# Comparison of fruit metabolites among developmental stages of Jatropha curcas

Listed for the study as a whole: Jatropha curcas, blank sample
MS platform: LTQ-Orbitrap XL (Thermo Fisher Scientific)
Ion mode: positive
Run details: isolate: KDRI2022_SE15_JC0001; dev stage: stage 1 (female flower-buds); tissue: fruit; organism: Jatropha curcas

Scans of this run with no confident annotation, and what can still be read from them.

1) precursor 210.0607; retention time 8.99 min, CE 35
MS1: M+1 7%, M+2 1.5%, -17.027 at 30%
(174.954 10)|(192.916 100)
Reads as inorganic or metal-containing ion. A better scan would help confirm this.

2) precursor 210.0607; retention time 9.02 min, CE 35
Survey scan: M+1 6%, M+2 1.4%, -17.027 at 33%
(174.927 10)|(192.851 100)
Reads as inorganic or metal-containing ion. A better scan would help confirm this.

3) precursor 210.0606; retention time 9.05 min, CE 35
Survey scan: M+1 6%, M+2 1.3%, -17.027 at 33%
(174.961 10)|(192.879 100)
Reads as inorganic or metal-containing ion. A better scan would help confirm this.

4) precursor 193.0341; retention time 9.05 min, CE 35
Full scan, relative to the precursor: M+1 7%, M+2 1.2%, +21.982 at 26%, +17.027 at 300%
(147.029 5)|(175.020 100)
Best ion formula, uncertain: C6H9O7+.

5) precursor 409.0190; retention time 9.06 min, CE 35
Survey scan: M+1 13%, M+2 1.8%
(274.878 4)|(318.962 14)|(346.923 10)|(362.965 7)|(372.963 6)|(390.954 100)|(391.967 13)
Reads as inorganic or metal-containing ion. A better scan would help confirm this.

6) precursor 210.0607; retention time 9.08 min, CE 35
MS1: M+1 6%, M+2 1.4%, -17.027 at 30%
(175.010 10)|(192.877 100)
Reads as inorganic or metal-containing ion. A better scan would help confirm this.

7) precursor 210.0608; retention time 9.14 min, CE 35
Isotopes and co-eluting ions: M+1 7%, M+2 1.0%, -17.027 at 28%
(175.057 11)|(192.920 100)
Reads as inorganic or metal-containing ion. A better scan would help confirm this.

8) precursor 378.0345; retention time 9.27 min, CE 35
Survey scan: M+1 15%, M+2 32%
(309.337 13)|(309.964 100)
Reads as inorganic or metal-containing ion. A better scan would help confirm this.

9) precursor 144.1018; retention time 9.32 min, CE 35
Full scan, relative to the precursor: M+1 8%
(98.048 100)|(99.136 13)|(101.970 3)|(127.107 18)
Best ion formula, uncertain: C7H14NO2+. Much of the strong signal is not assigned to this ion.

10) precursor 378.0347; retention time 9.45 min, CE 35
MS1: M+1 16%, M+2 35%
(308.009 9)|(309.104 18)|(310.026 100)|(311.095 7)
Reads as inorganic or metal-containing ion. A better scan would help confirm this.

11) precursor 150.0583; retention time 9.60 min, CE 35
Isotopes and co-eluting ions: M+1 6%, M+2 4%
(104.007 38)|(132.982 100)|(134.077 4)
Best ion formula, uncertain: C5H12NO2S+. Much of the strong signal is not assigned to this ion.

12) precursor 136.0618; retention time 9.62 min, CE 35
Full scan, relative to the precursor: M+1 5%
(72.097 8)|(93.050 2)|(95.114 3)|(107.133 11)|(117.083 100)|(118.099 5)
Best ion formula, uncertain: C5H6N5+. Much of the strong signal is not assigned to this ion.

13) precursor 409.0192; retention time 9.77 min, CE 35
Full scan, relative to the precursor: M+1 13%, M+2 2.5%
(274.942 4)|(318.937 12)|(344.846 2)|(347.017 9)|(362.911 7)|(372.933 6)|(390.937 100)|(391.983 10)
Reads as inorganic or metal-containing ion. A better scan would help confirm this.

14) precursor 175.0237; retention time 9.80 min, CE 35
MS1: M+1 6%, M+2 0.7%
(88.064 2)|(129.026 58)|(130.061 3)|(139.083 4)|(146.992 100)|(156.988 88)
Reads as inorganic or metal-containing ion. A better scan would help confirm this.

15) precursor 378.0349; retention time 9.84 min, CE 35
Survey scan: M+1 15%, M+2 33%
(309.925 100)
Reads as inorganic or metal-containing ion. A better scan would help confirm this.

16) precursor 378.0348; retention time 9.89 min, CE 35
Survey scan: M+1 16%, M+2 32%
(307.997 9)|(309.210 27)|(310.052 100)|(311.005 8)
Reads as inorganic or metal-containing ion. A better scan would help confirm this.

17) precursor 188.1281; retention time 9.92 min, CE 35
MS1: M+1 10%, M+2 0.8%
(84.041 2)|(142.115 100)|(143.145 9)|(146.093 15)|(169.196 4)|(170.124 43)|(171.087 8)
Best ion formula, uncertain: C9H18NO3+. A better scan would help confirm this. Much of the strong signal is not assigned to this ion.

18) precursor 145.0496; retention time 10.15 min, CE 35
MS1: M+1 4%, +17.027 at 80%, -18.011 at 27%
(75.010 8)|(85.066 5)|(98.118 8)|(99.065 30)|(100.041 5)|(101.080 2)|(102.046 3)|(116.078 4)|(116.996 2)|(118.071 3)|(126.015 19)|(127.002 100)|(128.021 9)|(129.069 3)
Best ion formula, uncertain: C6H9O4+. A better scan would help confirm this. Much of the strong signal is not assigned to this ion.

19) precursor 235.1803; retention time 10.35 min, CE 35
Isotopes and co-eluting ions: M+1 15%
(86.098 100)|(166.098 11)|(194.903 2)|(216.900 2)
Best ion formula, uncertain: C14H23N2O+. Much of the strong signal is not assigned to this ion.
